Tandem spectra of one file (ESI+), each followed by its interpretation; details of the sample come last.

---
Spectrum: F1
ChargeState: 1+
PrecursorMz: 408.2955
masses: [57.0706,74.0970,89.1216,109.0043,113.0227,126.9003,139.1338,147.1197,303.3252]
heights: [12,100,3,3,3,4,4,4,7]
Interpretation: Small ions: 74.0970 C4H12N+, 57.0706 C4H9+. Tentative formulas, best first: C20H42NO7+ (50% of fragment height). RT = 11.2 min

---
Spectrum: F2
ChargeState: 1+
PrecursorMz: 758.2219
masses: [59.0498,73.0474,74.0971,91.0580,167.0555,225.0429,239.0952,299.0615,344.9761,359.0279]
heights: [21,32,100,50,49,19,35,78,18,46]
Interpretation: Likely siloxane background ion. This scan alone may not settle the call. Confidence 0.93. RT = 11.2 min

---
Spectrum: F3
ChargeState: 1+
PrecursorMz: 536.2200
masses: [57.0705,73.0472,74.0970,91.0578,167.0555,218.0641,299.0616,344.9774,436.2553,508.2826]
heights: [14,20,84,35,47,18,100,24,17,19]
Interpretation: Likely siloxane background ion. Confidence 0.95. RT = 11.1 min

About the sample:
Instrument: Q Exactive HF
Run type: blank
Method: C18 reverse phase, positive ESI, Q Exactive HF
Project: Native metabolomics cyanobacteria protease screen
